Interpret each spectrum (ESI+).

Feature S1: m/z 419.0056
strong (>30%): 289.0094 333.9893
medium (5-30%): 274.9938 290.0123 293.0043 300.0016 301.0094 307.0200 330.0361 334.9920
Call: Probably not a sample metabolite as such: iron adduct ion, FeC17H15O9+. It comes off at 3.5 min.

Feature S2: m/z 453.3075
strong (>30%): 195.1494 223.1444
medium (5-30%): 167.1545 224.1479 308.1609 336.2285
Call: Likely formula C23H40N4O5 ([M+H]+, ion C23H41N4O5+). It comes off at 3.3 min.
Peak formulas, by exact mass: 336.2285: C18H30N3O3+ (loss of C5H11NO2); 308.1609: C15H22N3O4+ (loss of C8H19NO); 223.1444: C12H19N2O2+; 195.1494: C11H19N2O+; 167.1545: C10H19N2+

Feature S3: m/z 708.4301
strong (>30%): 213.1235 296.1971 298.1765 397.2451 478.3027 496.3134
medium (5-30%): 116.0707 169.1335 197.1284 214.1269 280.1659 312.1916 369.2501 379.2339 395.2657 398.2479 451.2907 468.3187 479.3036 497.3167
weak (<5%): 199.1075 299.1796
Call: [M+H]+ of C34H57N7O9; probably CC(C)C(NC(=O)C(NC(=O)C1CCCN1C(=O)C(N)C(C)O)C(C)C)C(=O)NC(C(=O)N1CCCC1C(=O)N1CCCC1C(=O)O)C(C)C or a near isomer. Class: Polypeptides. It comes off at 3.0 min.
Chance of each structure for C34H57N7O9 [M+H]+: CC(C)C(NC(=O)C(NC(=O)C1CCCN1C(=O)C(N)C(C)O)C(C)C)C(=O)NC(C(=O)N1CCCC1C(=O)N1CCCC1C(=O)O)C(C)C: 80%; none of these: 20%
Peak formulas, by exact mass: 496.3134: C24H42N5O6+; 312.1916: C15H26N3O4+; 298.1765: C14H24N3O4+; 296.1971: C15H26N3O3+; 280.1659: C14H22N3O3+; 213.1235: C10H17N2O3+; 199.1075: C9H15N2O3+; 197.1284: C10H17N2O2+; 169.1335: C9H17N2O+; 116.0707: C5H10NO2+

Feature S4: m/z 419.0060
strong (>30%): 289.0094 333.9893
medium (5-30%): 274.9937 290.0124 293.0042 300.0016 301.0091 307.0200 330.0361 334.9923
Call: Probably not a sample metabolite as such: iron adduct ion, FeC17H15O9+. It comes off at 3.4 min.

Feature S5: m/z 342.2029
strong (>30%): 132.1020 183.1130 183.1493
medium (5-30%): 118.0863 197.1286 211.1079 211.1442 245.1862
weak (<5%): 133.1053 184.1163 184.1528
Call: Likely formula C16H27N3O5 ([M+H]+, ion C16H28N3O5+). It comes off at 2.8 min.
Peak formulas, by exact mass: 245.1862: C12H25N2O3+ (loss of C4H3NO2); 211.1442: C11H19N2O2+ (loss of C5H9NO3); 211.1079: C10H15N2O3+ (loss of C6H13NO2); 197.1286: C10H17N2O2+ (loss of C6H11NO3); 183.1493: C10H19N2O+ (loss of C6H9NO4); 183.1130: C9H15N2O2+ (loss of C7H13NO3); 132.1020: C6H14NO2+; 118.0863: C5H12NO2+

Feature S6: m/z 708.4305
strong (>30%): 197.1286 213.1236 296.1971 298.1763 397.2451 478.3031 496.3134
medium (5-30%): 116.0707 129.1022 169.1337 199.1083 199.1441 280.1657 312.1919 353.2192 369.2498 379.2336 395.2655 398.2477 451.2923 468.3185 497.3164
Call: [M+H]+ of C34H57N7O9; probably CC(C)C(NC(=O)C(NC(=O)C1CCCN1C(=O)C(N)C(C)O)C(C)C)C(=O)NC(C(=O)N1CCCC1C(=O)N1CCCC1C(=O)O)C(C)C or a near isomer. It comes off at 2.9 min.
Chance of each structure for C34H57N7O9 [M+H]+: CC(C)C(NC(=O)C(NC(=O)C1CCCN1C(=O)C(N)C(C)O)C(C)C)C(=O)NC(C(=O)N1CCCC1C(=O)N1CCCC1C(=O)O)C(C)C: 80%; none of these: 20%
Peak formulas, by exact mass: 496.3134: C24H42N5O6+; 353.2192: C17H29N4O4+; 312.1919: C15H26N3O4+; 298.1763: C14H24N3O4+; 296.1971: C15H26N3O3+; 280.1657: C14H22N3O3+; 213.1236: C10H17N2O3+; 199.1441: C10H19N2O2+; 199.1083: C9H15N2O3+; 197.1286: C10H17N2O2+; 169.1337: C9H17N2O+; 129.1022: C6H13N2O+; 116.0707: C5H10NO2+

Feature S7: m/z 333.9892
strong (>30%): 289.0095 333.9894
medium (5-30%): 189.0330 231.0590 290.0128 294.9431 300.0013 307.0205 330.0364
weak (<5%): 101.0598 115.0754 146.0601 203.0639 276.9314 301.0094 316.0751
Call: Ranked ion formulas (unconfirmed): C15H13BrNOS+ (46% of fragment height). It comes off at 3.5 min.

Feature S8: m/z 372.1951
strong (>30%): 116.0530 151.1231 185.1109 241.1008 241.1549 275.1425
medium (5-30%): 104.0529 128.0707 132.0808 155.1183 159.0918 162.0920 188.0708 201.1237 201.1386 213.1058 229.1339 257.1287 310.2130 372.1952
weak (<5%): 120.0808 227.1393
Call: Best ion formula, uncertain: C17H30N3O4S+. This scan alone may not settle the call. It comes off at 2.7 min.
Peak formulas, by exact mass: 372.1952: C17H30N3O4S+ precursor; 310.2130: C16H28N3O3+ (loss of CH2OS); 275.1425: C12H23N2O3S+ (loss of C5H7NO); 257.1287: C15H17N2O2+ (loss of C2H13NO2S); 241.1549: C12H21N2O3+ (loss of C5H9NOS); 241.1008: C11H17N2O2S+ (loss of C6H13NO2); 229.1339: C14H17N2O+ (loss of C3H13NO3S); 227.1393: C11H19N2O3+ (loss of C6H11NOS); 213.1058: C10H17N2OS+ (loss of C7H13NO3); 201.1386: C13H17N2+ (loss of C4H13NO4S); 201.1237: C9H17N2O3+ (loss of C8H13NOS); 188.0708: C11H10NO2+ (loss of C6H20N2O2S); 185.1109: C9H17N2S+ (loss of C8H13NO4); 162.0920: C10H12NO+; 159.0918: C10H11N2+; 155.1183: C8H15N2O+; 151.1231: C9H15N2+; 132.0808: C9H10N+; 128.0707: C6H10NO2+; 120.0808: C8H10N+; 116.0530: C5H10NS+; 104.0529: C4H10NS+

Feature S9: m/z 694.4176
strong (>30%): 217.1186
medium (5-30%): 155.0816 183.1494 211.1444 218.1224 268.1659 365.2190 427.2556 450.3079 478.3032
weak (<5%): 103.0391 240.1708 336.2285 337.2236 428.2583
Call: Best ion formula, uncertain: C33H56N7O9+. It comes off at 3.1 min.
Peak formulas, by exact mass: 427.2556: C20H35N4O6+; 365.2190: C18H29N4O4+; 336.2285: C18H30N3O3+; 268.1659: C13H22N3O3+; 240.1708: C12H22N3O2+; 217.1186: C9H17N2O4+; 211.1444: C11H19N2O2+; 183.1494: C10H19N2O+; 155.0816: C7H11N2O2+

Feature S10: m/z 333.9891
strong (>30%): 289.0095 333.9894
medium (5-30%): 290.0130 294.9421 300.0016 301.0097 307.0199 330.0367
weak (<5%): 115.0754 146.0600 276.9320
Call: Ranked ion formulas (unconfirmed): C15H13BrNOS+ (56% of fragment height). It comes off at 3.6 min.

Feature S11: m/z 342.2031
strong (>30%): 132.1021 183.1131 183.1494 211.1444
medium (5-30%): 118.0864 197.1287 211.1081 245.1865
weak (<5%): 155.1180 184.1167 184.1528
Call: Likely formula C16H27N3O5 ([M+H]+, ion C16H28N3O5+). It comes off at 2.8 min.
Peak formulas, by exact mass: 245.1865: C12H25N2O3+ (loss of C4H3NO2); 211.1444: C11H19N2O2+ (loss of C5H9NO3); 211.1081: C10H15N2O3+ (loss of C6H13NO2); 197.1287: C10H17N2O2+ (loss of C6H11NO3); 183.1494: C10H19N2O+ (loss of C6H9NO4); 183.1131: C9H15N2O2+ (loss of C7H13NO3); 132.1021: C6H14NO2+; 118.0864: C5H12NO2+

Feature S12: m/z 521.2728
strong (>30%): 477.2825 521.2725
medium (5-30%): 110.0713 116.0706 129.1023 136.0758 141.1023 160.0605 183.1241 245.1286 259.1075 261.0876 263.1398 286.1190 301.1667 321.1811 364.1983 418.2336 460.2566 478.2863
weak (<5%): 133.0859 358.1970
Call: Mass differences fit CO2 to 477.2825. Low-mass fragments fit 141.1023 C7H13N2O+, 136.0758 C8H10NO+, 129.1023 C6H13N2O+, 116.0706 C5H10NO2+, 110.0713 C5H8N3+. It comes off at 2.8 min.

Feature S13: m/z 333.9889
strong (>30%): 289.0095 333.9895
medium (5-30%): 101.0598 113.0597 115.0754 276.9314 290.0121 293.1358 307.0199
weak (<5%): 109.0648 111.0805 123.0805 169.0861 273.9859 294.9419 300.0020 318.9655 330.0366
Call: Low-mass fragments fit 115.0754 C6H11O2+, 113.0597 C6H9O2+, 101.0598 C5H9O2+. It comes off at 3.3 min.

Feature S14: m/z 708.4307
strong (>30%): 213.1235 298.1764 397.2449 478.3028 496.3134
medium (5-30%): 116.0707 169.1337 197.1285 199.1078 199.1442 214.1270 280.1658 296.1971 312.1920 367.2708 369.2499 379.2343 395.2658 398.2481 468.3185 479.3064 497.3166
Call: [M+H]+ of C34H57N7O9; probably CC(C)C(NC(=O)C(NC(=O)C1CCCN1C(=O)C(N)C(C)O)C(C)C)C(=O)NC(C(=O)N1CCCC1C(=O)N1CCCC1C(=O)O)C(C)C or a near isomer. Class: Polypeptides. It comes off at 2.6 min.
Chance of each structure for C34H57N7O9 [M+H]+: CC(C)C(NC(=O)C(NC(=O)C1CCCN1C(=O)C(N)C(C)O)C(C)C)C(=O)NC(C(=O)N1CCCC1C(=O)N1CCCC1C(=O)O)C(C)C: 80%; none of these: 20%
Peak formulas, by exact mass: 496.3134: C24H42N5O6+; 312.1920: C15H26N3O4+; 298.1764: C14H24N3O4+; 296.1971: C15H26N3O3+; 280.1658: C14H22N3O3+; 213.1235: C10H17N2O3+; 199.1442: C10H19N2O2+; 199.1078: C9H15N2O3+; 197.1285: C10H17N2O2+; 169.1337: C9H17N2O+; 116.0707: C5H10NO2+

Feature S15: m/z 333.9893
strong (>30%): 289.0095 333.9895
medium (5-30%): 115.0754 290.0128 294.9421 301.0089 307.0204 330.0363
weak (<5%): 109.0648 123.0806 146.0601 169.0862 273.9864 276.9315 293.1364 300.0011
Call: Ranked ion formulas (unconfirmed): C15H13BrNOS+ (51% of fragment height). Low-mass fragments fit 115.0754 C6H11O2+. It comes off at 3.4 min.

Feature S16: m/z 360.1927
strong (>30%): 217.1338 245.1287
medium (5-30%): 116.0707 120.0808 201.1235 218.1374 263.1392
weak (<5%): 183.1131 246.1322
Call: [M+H]+ of C19H25N3O4; probably Pro-Phe-Pro, O=C(NC(Cc1ccccc1)C(=O)N1CCCC1C(=O)O)C1CCCN1 or a near isomer. Class: Polypeptides. It comes off at 2.8 min.
Chance of each structure for C19H25N3O4 [M+H]+: Pro-Phe-Pro, O=C(NC(Cc1ccccc1)C(=O)N1CCCC1C(=O)O)C1CCCN1: 73%; Phe-Pro-Pro, NC(Cc1ccccc1)C(=O)N1CCCC1C(=O)N1CCCC1C(=O)O: 8%; none of these: 19%
Peak formulas, by exact mass: 263.1392: C14H19N2O3+ (loss of C5H7NO); 245.1287: C14H17N2O2+ (loss of C5H9NO2); 217.1338: C13H17N2O+ (loss of C6H9NO3); 201.1235: C9H17N2O3+ (loss of C10H9NO); 120.0808: C8H10N+; 116.0707: C5H10NO2+

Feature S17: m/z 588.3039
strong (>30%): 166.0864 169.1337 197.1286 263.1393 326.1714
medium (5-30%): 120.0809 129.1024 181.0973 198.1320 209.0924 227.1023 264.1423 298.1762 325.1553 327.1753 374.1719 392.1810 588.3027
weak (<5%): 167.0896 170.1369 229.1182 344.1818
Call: [M+H]+ of C29H41N5O8; probably CC(C)C(NC(=O)C1CCCN1)C(=O)NC(CCC(=O)O)C(=O)N1CCCC1C(=O)NC(Cc1ccccc1)C(=O)O or a near isomer. It comes off at 3.1 min.
Chance of each structure for C29H41N5O8 [M+H]+: CC(C)C(NC(=O)C1CCCN1)C(=O)NC(CCC(=O)O)C(=O)N1CCCC1C(=O)NC(Cc1ccccc1)C(=O)O: 79%; none of these: 21%
Peak formulas, by exact mass: 588.3027: C29H42N5O8+ precursor; 392.1810: C19H26N3O6+ (loss of C10H16N2O2); 374.1719: C19H24N3O5+; 344.1818: C15H26N3O6+; 326.1714: C15H24N3O5+; 325.1553: C19H21N2O3+; 298.1762: C14H24N3O4+; 263.1393: C14H19N2O3+; 229.1182: C10H17N2O4+; 227.1023: C10H15N2O4+; 209.0924: C10H13N2O3+; 197.1286: C10H17N2O2+; 181.0973: C9H13N2O2+; 169.1337: C9H17N2O+; 166.0864: C9H12NO2+; 129.1024: C6H13N2O+; 120.0809: C8H10N+

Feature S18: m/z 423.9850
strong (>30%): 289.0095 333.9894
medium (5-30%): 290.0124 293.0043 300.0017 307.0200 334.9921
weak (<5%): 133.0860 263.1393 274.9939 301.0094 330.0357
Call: Ranked ion formulas (unconfirmed): C17H15BrNO5S+ (88% of fragment height). It comes off at 3.5 min.

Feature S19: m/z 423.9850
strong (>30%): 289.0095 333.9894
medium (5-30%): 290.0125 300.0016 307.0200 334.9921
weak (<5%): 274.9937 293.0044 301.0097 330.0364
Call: Ranked ion formulas (unconfirmed): C17H15BrNO5S+ (94% of fragment height). Top candidate: [M+H]+ of C17H14BrNO5S. If C17H15BrNO5S+: assigned ions: 333.9894 C15H13BrNOS+, 300.0016 C15H11BrNO+. It comes off at 3.4 min.

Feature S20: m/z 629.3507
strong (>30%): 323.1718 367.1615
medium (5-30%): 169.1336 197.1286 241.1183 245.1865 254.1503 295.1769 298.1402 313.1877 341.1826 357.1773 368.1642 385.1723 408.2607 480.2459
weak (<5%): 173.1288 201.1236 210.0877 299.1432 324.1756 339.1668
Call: Best ion formula, uncertain: C28H49N6O10+. It comes off at 3.6 min.
Peak formulas, by exact mass: 480.2459: C22H34N5O7+ (loss of C6H15NO3); 385.1723: C16H25N4O7+; 341.1826: C15H25N4O5+; 339.1668: C15H23N4O5+; 323.1718: C15H23N4O4+; 313.1877: C14H25N4O4+; 298.1402: C13H20N3O5+; 295.1769: C14H23N4O3+; 254.1503: C12H20N3O3+; 245.1865: C12H25N2O3+; 241.1183: C11H17N2O4+; 210.0877: C9H12N3O3+; 197.1286: C10H17N2O2+; 173.1288: C8H17N2O2+; 169.1336: C9H17N2O+

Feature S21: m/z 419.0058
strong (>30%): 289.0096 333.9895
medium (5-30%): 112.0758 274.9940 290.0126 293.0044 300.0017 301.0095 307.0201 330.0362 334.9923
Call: Probably not a sample metabolite as such: iron adduct ion, FeC17H15O9+. It comes off at 3.6 min.

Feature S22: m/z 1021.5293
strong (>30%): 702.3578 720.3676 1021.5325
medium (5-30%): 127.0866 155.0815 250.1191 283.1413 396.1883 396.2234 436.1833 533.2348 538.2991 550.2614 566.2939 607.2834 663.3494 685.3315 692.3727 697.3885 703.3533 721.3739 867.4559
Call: Best ion formula, uncertain: C52H69N12O10+. Another ion of the same compound would help confirm this. It comes off at 3.1 min.
Peak formulas, by exact mass: 1021.5325: C52H69N12O10+ precursor; 702.3578: C32H48N9O9+; 250.1191: C12H16N3O3+; 155.0815: C7H11N2O2+; 127.0866: C6H11N2O+

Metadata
Sample origin: Pseudomonas sp. GV077
Mass spectrometer: Q Exactive
Study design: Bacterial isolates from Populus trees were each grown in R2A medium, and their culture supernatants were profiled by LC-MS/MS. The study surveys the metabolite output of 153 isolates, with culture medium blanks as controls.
Sample metadata: strain: Pseudomonas sp. GV077; material: culture supernatant; method: C18 reverse phase, positive mode, Q Exactive; medium: R2A; extract: methanol-water (1:1)
Study: Populus trees 153 microbial isolates
Tags: Populus tree, Plant-microbiome
